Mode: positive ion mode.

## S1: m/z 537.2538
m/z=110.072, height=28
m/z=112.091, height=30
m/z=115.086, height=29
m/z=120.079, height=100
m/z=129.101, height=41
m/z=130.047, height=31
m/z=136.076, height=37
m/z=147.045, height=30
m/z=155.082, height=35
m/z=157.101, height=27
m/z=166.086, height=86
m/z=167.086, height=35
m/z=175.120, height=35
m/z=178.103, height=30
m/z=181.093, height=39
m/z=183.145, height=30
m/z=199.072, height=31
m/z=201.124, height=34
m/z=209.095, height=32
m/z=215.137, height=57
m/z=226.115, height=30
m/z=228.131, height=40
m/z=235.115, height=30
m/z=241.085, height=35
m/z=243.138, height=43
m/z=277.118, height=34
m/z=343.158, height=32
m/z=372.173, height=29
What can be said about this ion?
Small ions: 157.101 C12H13+, 136.076 C8H10NO+, 115.086 C5H11N2O+. Elutes at 3.5 min.

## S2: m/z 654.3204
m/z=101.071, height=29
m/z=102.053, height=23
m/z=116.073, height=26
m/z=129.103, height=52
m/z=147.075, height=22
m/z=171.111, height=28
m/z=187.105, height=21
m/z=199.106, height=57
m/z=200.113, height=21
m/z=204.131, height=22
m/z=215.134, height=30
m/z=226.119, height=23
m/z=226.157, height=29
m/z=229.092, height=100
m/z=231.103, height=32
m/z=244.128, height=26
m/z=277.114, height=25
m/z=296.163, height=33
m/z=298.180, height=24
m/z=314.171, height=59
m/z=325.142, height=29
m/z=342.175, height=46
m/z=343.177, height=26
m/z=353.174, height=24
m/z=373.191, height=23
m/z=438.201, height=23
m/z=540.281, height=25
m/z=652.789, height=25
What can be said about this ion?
Small ions: 147.075 C5H11N2O3+, 102.053 C4H8NO2+, 101.071 C4H9N2O+. Elutes at 3.3 min.

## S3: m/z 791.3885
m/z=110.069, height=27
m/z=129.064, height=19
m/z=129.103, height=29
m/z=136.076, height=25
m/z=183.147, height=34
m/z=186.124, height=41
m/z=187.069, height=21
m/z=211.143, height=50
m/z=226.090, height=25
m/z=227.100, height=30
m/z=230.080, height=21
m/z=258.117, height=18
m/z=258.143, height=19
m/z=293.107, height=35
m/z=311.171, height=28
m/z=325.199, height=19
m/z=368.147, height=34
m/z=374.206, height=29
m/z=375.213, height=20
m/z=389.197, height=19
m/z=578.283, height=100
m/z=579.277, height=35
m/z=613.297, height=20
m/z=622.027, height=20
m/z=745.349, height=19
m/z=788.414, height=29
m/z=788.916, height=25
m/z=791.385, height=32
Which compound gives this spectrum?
Neutral losses: C2H6O to 745.349. Small ions: 136.076 C8H10NO+. Elutes at 3.5 min.

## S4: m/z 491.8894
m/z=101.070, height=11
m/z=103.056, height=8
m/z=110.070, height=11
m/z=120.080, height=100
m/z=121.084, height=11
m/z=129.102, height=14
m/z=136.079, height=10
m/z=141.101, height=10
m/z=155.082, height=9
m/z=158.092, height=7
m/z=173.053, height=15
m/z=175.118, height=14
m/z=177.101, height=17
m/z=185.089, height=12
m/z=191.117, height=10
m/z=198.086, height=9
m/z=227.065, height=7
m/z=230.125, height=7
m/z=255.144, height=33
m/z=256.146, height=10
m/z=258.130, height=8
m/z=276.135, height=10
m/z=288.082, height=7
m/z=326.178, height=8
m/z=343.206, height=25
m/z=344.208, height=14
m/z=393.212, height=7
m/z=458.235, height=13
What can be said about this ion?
Small ions: 120.080 C8H10N+, 101.070 C4H9N2O+. Elutes at 2.6 min.

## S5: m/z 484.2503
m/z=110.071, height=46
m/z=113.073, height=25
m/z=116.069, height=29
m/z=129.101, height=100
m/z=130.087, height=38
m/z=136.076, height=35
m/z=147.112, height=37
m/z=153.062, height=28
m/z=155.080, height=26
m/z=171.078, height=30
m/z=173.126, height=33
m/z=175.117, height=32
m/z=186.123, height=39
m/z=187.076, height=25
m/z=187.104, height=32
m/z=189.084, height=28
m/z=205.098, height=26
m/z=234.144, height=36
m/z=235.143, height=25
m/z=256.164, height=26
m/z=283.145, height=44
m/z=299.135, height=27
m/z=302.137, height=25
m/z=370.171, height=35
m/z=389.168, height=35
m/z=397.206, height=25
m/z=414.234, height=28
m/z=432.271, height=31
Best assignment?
Small ions: 136.076 C8H10NO+, 130.087 C6H12NO2+, 116.069 C5H10NO2+. Elutes at 3.0 min.

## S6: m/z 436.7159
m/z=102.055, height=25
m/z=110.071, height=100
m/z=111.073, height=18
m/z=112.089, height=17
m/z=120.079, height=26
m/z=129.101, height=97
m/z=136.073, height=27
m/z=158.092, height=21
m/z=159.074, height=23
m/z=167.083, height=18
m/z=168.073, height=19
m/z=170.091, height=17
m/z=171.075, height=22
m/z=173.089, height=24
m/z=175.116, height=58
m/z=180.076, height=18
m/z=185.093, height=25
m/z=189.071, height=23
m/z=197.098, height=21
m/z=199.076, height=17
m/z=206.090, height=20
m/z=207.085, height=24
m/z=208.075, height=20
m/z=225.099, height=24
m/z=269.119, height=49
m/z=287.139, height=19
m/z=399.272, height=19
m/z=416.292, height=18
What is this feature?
Small ions: 102.055 C4H8NO2+. Elutes at 3.2 min.

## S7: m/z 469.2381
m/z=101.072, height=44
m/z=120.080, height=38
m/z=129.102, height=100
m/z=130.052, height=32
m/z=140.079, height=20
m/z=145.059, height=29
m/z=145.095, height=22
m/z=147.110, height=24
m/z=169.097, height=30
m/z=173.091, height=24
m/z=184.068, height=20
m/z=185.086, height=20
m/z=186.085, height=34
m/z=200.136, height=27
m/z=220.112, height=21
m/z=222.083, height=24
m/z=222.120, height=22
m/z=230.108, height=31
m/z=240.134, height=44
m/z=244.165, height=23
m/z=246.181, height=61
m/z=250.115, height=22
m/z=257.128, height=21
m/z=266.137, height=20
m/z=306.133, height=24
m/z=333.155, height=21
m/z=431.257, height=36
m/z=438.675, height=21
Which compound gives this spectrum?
Small ions: 145.059 C5H9N2O3+, 120.080 C8H10N+. Elutes at 2.6 min.

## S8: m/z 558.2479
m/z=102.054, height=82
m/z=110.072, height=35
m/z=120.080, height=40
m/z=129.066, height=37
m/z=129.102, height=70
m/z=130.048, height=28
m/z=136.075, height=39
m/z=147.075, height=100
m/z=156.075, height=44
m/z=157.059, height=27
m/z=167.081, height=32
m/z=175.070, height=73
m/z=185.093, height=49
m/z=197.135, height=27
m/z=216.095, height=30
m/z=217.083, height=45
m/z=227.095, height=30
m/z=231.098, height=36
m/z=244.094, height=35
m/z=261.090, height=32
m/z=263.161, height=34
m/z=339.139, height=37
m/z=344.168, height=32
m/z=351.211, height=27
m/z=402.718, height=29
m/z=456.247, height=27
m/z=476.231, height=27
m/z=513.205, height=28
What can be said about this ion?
Small ions: 147.075 C5H11N2O3+, 120.080 C8H10N+, 102.054 C4H8NO2+. Ranked ion formulas (unconfirmed): C21H40N3O14+, score 0.08. Elutes at 3.2 min.

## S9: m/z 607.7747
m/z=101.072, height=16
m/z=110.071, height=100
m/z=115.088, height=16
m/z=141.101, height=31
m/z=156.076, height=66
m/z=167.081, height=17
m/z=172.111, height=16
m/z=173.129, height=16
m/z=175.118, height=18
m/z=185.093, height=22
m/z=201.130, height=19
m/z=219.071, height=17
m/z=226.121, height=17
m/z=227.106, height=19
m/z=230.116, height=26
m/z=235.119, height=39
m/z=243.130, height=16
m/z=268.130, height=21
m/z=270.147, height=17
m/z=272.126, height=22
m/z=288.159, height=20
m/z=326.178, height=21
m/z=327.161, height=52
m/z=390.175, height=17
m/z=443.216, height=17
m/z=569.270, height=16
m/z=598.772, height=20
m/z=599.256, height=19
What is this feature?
Small ions: 101.072 C4H9N2O+. Elutes at 2.7 min.

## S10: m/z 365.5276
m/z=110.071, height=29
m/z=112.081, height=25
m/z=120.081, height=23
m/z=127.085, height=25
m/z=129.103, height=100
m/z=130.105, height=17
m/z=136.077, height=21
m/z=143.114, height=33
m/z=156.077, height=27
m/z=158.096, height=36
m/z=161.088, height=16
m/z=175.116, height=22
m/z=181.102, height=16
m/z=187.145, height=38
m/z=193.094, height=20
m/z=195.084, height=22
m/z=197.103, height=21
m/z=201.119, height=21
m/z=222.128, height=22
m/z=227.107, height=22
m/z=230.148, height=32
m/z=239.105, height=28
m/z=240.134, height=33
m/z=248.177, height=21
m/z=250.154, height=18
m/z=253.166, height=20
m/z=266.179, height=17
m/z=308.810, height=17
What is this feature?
Small ions: 158.096 C11H12N+, 120.081 C8H10N+. Elutes at 2.7 min.

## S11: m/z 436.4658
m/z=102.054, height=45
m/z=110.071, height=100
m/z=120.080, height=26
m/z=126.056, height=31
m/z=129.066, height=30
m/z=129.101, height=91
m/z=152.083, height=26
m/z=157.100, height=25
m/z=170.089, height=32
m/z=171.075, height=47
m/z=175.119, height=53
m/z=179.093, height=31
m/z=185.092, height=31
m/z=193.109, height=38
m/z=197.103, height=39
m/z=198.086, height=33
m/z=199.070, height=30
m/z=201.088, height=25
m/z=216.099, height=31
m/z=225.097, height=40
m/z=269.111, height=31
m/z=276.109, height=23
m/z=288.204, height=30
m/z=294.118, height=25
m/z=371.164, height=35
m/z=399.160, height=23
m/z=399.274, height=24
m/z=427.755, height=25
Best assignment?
Small ions: 102.054 C4H8NO2+. Elutes at 3.1 min.

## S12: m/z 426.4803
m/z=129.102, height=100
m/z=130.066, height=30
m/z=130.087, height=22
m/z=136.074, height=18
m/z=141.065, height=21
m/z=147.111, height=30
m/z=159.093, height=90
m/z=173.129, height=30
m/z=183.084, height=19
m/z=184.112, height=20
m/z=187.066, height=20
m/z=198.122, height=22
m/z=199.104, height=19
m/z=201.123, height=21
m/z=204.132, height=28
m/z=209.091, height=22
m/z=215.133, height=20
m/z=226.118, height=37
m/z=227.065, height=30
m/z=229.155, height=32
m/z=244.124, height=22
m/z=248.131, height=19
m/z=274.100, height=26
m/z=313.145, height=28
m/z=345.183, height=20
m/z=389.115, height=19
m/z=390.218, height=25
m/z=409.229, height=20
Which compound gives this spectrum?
Small ions: 130.087 C6H12NO2+, 130.066 C9H8N+. Elutes at 3.3 min.

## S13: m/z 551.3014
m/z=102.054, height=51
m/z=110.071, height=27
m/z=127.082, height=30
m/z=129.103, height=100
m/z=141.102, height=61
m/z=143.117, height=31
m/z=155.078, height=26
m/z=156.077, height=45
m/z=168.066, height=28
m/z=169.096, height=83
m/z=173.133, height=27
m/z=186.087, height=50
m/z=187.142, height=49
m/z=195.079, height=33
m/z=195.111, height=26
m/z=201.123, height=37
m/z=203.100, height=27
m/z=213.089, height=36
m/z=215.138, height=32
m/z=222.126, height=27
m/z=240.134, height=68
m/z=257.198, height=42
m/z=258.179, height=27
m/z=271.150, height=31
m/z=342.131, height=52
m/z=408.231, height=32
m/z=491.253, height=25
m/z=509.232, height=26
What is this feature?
Small ions: 173.133 C13H17+, 102.054 C4H8NO2+. Elutes at 2.9 min.

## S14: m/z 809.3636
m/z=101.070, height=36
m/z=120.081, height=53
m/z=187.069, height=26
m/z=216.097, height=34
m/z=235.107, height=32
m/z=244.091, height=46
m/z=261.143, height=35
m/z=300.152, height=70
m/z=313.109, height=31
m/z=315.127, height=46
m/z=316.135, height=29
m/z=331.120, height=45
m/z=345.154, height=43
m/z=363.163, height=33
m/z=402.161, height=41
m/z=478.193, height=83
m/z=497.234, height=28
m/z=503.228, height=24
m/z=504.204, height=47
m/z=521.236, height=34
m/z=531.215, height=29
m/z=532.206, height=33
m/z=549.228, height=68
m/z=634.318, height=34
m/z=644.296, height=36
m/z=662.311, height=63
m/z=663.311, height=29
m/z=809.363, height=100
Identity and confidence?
Small ions: 120.081 C8H10N+, 101.070 C4H9N2O+. Elutes at 3.3 min.

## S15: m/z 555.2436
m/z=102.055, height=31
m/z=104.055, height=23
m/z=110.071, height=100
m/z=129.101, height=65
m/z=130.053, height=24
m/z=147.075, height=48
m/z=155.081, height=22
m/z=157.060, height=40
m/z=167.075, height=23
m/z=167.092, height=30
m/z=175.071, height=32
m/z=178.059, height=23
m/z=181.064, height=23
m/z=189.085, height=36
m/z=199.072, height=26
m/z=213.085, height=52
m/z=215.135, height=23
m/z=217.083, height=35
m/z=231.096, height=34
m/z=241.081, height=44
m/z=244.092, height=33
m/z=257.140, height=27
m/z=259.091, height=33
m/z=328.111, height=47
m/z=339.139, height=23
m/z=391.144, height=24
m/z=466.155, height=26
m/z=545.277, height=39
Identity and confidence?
Small ions: 147.075 C5H11N2O3+, 102.055 C4H8NO2+. Elutes at 3.4 min.

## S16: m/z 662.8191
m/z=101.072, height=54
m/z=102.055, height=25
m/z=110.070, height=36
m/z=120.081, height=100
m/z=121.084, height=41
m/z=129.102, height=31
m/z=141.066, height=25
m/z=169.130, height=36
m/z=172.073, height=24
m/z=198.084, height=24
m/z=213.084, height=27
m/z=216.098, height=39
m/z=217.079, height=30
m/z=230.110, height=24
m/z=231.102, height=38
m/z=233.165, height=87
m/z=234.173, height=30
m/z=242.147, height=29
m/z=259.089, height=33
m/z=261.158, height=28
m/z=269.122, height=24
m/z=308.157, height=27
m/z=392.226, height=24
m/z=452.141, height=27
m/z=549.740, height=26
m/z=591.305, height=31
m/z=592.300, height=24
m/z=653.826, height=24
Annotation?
Small ions: 120.081 C8H10N+, 102.055 C4H8NO2+. Elutes at 3.2 min.

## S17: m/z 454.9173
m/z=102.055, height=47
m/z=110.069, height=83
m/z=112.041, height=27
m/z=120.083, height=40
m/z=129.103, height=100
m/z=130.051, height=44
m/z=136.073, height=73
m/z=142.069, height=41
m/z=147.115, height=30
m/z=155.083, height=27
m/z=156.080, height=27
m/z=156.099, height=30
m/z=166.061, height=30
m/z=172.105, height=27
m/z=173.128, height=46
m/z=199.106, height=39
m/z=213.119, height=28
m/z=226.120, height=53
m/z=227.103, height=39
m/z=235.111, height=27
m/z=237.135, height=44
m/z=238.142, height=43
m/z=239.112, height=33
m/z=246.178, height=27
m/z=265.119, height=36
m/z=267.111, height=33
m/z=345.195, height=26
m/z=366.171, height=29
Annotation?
Small ions: 102.055 C4H8NO2+. Elutes at 3.0 min.

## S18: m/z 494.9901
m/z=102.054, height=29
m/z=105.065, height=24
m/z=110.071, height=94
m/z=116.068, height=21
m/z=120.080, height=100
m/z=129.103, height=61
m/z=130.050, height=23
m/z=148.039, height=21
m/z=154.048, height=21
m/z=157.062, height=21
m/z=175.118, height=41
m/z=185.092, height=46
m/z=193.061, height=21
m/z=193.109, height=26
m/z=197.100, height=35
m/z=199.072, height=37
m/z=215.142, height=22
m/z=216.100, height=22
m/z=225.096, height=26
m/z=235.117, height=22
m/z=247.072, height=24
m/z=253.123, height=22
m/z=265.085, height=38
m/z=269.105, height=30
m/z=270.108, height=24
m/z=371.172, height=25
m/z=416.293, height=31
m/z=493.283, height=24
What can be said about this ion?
Small ions: 120.080 C8H10N+, 105.065 C3H9N2O2+, 102.054 C4H8NO2+. Elutes at 3.4 min.

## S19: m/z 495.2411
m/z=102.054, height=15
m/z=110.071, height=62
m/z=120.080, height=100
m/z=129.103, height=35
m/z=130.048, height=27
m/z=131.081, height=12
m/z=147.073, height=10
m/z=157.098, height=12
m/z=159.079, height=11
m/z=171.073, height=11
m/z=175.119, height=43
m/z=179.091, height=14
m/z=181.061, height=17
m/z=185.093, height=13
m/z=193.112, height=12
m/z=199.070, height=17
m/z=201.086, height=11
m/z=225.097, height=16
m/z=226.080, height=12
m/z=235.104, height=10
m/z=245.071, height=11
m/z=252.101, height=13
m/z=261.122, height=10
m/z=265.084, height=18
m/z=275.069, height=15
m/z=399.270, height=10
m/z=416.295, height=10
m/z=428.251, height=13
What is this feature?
Small ions: 120.080 C8H10N+, 102.054 C4H8NO2+. Elutes at 3.4 min.

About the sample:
Sample origin: Mus musculus
MS platform: maXis
Preparation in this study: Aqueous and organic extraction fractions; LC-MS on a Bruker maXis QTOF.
Sample: extract: aqueous
Title: Mouse dataset
